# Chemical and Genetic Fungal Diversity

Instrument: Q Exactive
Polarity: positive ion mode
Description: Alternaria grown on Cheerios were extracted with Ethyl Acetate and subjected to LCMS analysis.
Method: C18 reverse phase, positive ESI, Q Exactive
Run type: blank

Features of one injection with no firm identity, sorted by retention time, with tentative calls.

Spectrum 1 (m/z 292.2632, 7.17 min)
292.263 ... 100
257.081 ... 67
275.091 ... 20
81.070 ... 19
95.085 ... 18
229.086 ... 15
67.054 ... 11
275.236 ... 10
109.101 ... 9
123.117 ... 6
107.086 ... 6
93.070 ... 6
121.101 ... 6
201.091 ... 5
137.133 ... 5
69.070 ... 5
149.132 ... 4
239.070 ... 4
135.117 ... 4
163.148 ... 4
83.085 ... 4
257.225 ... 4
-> Precursor loses NH3 to 275.236. Best ion formula, uncertain: C19H34NO+.

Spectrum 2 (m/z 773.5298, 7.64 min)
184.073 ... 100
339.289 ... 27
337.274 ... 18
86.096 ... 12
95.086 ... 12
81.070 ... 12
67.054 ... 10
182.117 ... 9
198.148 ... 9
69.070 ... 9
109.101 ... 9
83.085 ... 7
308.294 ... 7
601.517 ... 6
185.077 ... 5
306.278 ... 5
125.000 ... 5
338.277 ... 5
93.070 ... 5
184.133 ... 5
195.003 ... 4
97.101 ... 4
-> Low-mass fragments fit 109.101 C8H13+, 95.086 C7H11+, 86.096 C5H12N+, 83.085 C6H11+, 81.070 C6H9+, 69.070 C5H9+, 67.054 C5H7+. No confident formula. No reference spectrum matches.

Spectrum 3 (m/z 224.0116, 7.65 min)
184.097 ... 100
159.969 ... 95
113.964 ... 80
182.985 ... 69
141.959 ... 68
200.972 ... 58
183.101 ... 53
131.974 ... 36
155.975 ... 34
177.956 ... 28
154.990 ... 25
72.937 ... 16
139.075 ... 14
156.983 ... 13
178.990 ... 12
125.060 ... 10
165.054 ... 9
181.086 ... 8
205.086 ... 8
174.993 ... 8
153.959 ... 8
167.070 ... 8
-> Reads as iron adduct ion (FeC7H10N3O2+).
